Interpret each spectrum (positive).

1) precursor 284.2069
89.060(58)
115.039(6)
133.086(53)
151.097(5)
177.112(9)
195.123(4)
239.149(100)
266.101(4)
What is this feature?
[M+NH4]+ of C12H26O6; best candidate, uncertain: 3,6,9,12,15-Pentaoxaheptadecan-1-ol, CCOCCOCCOCCOCCOCCO. Class: Organooxygen compounds. Retention 136 s.
Candidates for C12H26O6 [M+NH4]+, with the chance of each: 3,6,9,12,15-Pentaoxaheptadecan-1-ol, CCOCCOCCOCCOCCOCCO (0.53) | none of these (0.47)
Assigned peaks: 89.060 C4H9O2+ | 115.039 C5H7O3+ | 133.086 C6H13O3+ | 151.097 C6H15O4+ | 195.123 C8H19O5+ | 239.149 C10H23O6+

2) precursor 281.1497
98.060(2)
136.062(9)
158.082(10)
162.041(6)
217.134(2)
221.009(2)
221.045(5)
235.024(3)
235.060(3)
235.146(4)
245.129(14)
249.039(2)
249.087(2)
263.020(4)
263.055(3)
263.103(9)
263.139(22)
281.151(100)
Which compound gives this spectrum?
Ion C14H21N2O4+, likely [M+H]+ of C14H20N2O4; structure open. Retention 137 s.
Assigned peaks: 98.060 C5H8NO+ | 158.082 C7H12NO3+ | 217.134 C13H17N2O+ | 245.129 C14H17N2O2+ | 263.139 C14H19N2O3+ | 281.151 C14H21N2O4+ (precursor)

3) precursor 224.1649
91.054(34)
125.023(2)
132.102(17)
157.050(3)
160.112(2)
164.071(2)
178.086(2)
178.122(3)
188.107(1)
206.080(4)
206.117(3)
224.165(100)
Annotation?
Tentative composition C13H22NO2+. Retention 137 s.
Assigned peaks: 91.054 C7H7+ | 132.102 C6H14NO2+ | 160.112 C11H14N+ | 178.122 C11H16NO+ | 224.165 C13H22NO2+ (precursor)

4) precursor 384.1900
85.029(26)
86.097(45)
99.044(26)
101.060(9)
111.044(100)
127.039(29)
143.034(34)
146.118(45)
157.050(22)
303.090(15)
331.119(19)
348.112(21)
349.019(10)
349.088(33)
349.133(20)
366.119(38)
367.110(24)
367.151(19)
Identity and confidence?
By mass alone: 157.050 C7H9O4+, 146.118 C7H16NO2+, 143.034 C6H7O4+, 127.039 C6H7O3+, 111.044 C6H7O2+, 101.060 C5H9O2+, 99.044 C5H7O2+, 86.097 C5H12N+, 85.029 C4H5O2+. Retention 140 s.

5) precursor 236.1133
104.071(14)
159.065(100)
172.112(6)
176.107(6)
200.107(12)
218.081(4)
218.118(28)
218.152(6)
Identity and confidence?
Likely triacetin, CC(=O)OCC(COC(C)=O)OC(C)=O (C9H14O6, [M+NH4]+). Retention 140 s.
Candidates for C9H14O6 [M+NH4]+, with the chance of each: triacetin, CC(=O)OCC(COC(C)=O)OC(C)=O (0.79) | 1,1-diacetyloxypropan-2-yl acetate, CC(=O)OC(C)C(OC(C)=O)OC(C)=O (0.04) | none of these (0.17)
Assigned peaks: 159.065 C7H11O4+

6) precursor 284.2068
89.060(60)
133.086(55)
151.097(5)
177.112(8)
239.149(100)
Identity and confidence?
[M+NH4]+ of C12H26O6; best candidate, uncertain: 3,6,9,12,15-Pentaoxaheptadecan-1-ol, CCOCCOCCOCCOCCOCCO. Retention 141 s.
Candidates for C12H26O6 [M+NH4]+, with the chance of each: 3,6,9,12,15-Pentaoxaheptadecan-1-ol, CCOCCOCCOCCOCCOCCO (0.55) | none of these (0.45)
Assigned peaks: 89.060 C4H9O2+ | 133.086 C6H13O3+ | 151.097 C6H15O4+ | 239.149 C10H23O6+

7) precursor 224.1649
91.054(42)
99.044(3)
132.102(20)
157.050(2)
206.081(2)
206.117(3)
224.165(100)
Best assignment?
Tentative composition C13H22NO2+. Class: Benzene and substituted derivatives. Retention 143 s.
Assigned peaks: 91.054 C7H7+ | 99.044 C5H7O2+ | 132.102 C6H14NO2+ | 224.165 C13H22NO2+ (precursor)

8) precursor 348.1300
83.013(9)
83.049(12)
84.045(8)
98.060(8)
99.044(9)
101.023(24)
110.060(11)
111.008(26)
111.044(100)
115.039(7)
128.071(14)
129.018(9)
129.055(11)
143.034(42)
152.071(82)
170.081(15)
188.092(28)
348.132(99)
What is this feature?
Tentative formulas, best first: C14H22NO9+ (score 0.53, explains 97%); C15H26NO4S2+ (score 0.12, explains 97%). If C14H22NO9+: fragment formulas: 188.092 C8H14NO4+, 170.081 C8H12NO3+, 152.071 C8H10NO2+, 143.034 C6H7O4+, 129.055 C6H9O3+, 129.018 C5H5O4+, 115.039 C5H7O3+, 111.044 C6H7O2+, 111.008 C5H3O3+, 101.023 C4H5O3+, 99.044 C5H7O2+, 83.049 C5H7O+, 83.013 C4H3O2+. Retention 143 s.

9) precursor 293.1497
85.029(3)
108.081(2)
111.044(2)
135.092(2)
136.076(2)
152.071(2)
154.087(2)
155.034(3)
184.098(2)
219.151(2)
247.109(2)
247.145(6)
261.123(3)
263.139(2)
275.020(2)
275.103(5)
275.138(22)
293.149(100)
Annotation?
The ion is C15H21N2O4+. A better scan would help confirm this. Retention 144 s.
Candidates for C15H20N2O4 [M+H]+, with the chance of each: Epiderstatin, CC1CC(C)C(O)=NC1=CC(=O)CC1CC(=O)N=C(O)C1 (0.21) | CC1=C(N2CC(O)C3(CC4CCC(C3)N4)C2=O)COC1=O (0.04) | none of these (0.75)
Assigned peaks: 85.029 C4H5O2+ | 108.081 C7H10N+ | 111.044 C6H7O2+ | 135.092 C8H11N2+ | 136.076 C8H10NO+ | 152.071 C8H10NO2+ | 154.087 C8H12NO2+ | 155.034 C7H7O4+ | 184.098 C9H14NO3+ | 247.145 C14H19N2O2+ | 261.123 C14H17N2O3+ | 263.139 C14H19N2O3+ | 275.138 C15H19N2O3+ | 293.149 C15H21N2O4+ (precursor)

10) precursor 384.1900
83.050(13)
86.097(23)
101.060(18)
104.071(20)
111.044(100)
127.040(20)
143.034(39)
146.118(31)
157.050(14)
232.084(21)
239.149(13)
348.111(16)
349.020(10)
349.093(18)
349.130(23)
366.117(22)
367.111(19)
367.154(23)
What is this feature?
By mass alone: 146.118 C7H16NO2+, 143.034 C6H7O4+, 111.044 C6H7O2+, 104.071 C4H10NO2+, 101.060 C5H9O2+, 86.097 C5H12N+, 83.050 C5H7O+. Retention 146 s.

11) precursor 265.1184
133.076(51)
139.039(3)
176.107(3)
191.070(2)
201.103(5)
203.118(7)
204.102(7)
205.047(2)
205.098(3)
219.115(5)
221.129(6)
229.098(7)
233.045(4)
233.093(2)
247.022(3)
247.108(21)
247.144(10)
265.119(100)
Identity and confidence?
Ion C13H17N2O4+, likely [M+H]+ of C13H16N2O4; structure open. A better scan would help confirm this. Retention 150 s.
Assigned peaks: 133.076 C8H9N2+ | 139.039 C7H7O3+ | 176.107 C11H14NO+ | 191.070 C11H11O3+ | 201.103 C12H13N2O+ | 203.118 C12H15N2O+ | 204.102 C12H14NO2+ | 205.098 C11H13N2O2+ | 221.129 C12H17N2O2+ | 229.098 C13H13N2O2+ | 247.108 C13H15N2O3+ | 265.119 C13H17N2O4+ (precursor)

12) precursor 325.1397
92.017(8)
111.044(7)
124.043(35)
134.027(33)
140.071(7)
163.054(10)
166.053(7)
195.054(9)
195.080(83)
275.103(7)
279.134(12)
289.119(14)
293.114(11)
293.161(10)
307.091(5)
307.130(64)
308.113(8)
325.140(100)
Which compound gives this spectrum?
Ion C15H21N2O6+, likely [M+H]+ of C15H20N2O6; structure open. Retention 152 s.
Assigned peaks: 111.044 C6H7O2+ | 140.071 C7H10NO2+ | 163.054 C13H7+ | 195.054 C9H9NO4+• | 195.080 C14H11O+ | 275.103 C14H15N2O4+ | 279.134 C14H19N2O4+ | 289.119 C15H17N2O4+ | 293.114 C14H17N2O5+ | 307.130 C15H19N2O5+ | 308.113 C15H18NO6+ | 325.140 C15H21N2O6+ (precursor)

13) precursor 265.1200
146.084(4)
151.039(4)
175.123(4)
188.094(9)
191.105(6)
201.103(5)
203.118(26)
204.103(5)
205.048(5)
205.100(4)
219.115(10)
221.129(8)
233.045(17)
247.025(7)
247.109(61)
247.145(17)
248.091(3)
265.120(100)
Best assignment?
Neutral losses: H2O to 247.109, CO2 to 221.129, CH2O2 to 219.115. Retention 156 s.

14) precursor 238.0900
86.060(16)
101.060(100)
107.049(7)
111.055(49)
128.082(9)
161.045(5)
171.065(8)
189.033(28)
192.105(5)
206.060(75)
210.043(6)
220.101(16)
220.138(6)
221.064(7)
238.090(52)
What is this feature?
By mass alone: 128.082 C5H10N3O+, 111.055 C5H7N2O+, 107.049 C7H7O+, 101.060 C5H9O2+, 86.060 C4H8NO+. Retention 158 s.

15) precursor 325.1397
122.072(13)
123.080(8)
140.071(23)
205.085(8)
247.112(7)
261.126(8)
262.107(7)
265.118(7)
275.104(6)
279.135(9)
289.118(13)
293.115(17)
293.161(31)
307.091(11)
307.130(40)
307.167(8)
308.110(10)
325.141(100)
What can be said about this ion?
The ion is C15H21N2O6+. A better scan would help confirm this. Retention 158 s.

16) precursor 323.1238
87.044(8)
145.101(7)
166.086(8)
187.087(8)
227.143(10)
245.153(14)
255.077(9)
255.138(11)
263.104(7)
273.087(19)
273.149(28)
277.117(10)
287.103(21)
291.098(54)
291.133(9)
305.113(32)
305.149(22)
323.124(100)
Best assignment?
Tentative composition C15H19N2O6+. Retention 161 s.
Assigned peaks: 87.044 C4H7O2+ | 166.086 C9H12NO2+ | 187.087 C11H11N2O+ | 255.077 C14H11N2O3+ | 263.104 C13H15N2O4+ | 273.087 C14H13N2O4+ | 287.103 C15H15N2O4+ | 291.098 C14H15N2O5+ | 305.113 C15H17N2O5+ | 323.124 C15H19N2O6+ (precursor)

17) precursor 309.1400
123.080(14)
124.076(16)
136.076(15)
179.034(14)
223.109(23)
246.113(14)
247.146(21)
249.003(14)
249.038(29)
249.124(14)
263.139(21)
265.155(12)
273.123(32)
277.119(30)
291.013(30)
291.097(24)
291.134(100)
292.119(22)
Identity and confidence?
By mass alone: 124.076 C7H10NO+. Retention 162 s.

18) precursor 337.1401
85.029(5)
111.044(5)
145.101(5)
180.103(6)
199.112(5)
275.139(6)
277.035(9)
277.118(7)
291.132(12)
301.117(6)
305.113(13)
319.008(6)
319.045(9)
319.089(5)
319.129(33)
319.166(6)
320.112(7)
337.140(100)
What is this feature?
Ion C16H21N2O6+, likely [M+H]+ of C16H20N2O6; structure open. Retention 163 s.
Assigned peaks: 85.029 C4H5O2+ | 111.044 C6H7O2+ | 180.103 C10H14NO2+ | 199.112 C14H15O+ | 275.139 C15H19N2O3+ | 305.113 C15H17N2O5+ | 319.129 C16H19N2O5+ | 337.140 C16H21N2O6+ (precursor)

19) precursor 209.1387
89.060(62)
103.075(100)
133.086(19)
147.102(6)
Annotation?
Likely COCCOCCOCCOCCO (C9H20O5, [M+H]+). Retention 165 s.
Candidates for C9H20O5 [M+H]+, with the chance of each: COCCOCCOCCOCCO (0.81) | none of these (0.19)
Assigned peaks: 89.060 C4H9O2+ | 103.075 C5H11O2+ (piece *CCOCCOC) | 133.086 C6H13O3+ | 147.102 C7H15O3+ (piece *CCOCCOCCOC)

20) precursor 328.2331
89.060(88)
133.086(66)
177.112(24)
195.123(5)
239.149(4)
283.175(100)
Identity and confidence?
[M+NH4]+ of C14H30O7; best candidate, uncertain: CCOCCOCCOCCOCCOCCOCCO. Retention 169 s.
Candidates for C14H30O7 [M+NH4]+, with the chance of each: CCOCCOCCOCCOCCOCCOCCO (0.63) | none of these (0.37)
Assigned peaks: 89.060 C4H9O2+ | 133.086 C6H13O3+ | 177.112 C8H17O4+ | 195.123 C8H19O5+ | 239.149 C10H23O6+ | 283.175 C12H27O7+

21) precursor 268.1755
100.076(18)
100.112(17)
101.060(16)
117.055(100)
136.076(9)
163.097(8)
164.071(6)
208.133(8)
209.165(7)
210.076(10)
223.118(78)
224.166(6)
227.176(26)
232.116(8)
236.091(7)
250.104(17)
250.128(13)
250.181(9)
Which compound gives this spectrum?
Tentative composition C11H26NO6+. Retention 170 s.
Assigned peaks: 101.060 C5H9O2+ | 117.055 C5H9O3+ | 163.097 C7H15O4+ | 223.118 C9H19O6+

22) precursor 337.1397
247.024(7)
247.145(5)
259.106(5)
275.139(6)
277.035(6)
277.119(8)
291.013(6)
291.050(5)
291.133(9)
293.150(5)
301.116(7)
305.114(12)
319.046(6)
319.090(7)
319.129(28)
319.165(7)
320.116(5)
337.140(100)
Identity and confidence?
Ion C16H21N2O6+, likely [M+H]+ of C16H20N2O6; structure open. Retention 174 s.
Assigned peaks: 247.145 C14H19N2O2+ | 275.139 C15H19N2O3+ | 277.119 C14H17N2O4+ | 291.133 C15H19N2O4+ | 293.150 C15H21N2O4+ | 305.114 C15H17N2O5+ | 319.129 C16H19N2O5+ | 337.140 C16H21N2O6+ (precursor)

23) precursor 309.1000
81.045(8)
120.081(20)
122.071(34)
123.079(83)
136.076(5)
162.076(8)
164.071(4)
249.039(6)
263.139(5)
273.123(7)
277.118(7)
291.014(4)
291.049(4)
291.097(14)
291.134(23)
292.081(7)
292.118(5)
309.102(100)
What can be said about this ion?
By mass alone: 136.076 C8H10NO+, 122.071 C6H8N3+, 120.081 C8H10N+, 81.045 C4H5N2+. Retention 175 s.

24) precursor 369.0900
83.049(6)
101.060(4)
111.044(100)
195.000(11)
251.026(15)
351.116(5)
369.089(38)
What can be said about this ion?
By mass alone: 111.044 C6H7O2+, 83.049 C5H7O+. Retention 178 s.

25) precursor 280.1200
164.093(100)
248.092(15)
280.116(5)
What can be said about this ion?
No confident match or formula. Retention 180 s.

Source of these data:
Source given for the study: environmental samples
Instrument: Q Exactive
Material: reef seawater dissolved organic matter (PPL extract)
Extract: solid-phase extraction (PPL)
Setting: coral reef, Moorea
Data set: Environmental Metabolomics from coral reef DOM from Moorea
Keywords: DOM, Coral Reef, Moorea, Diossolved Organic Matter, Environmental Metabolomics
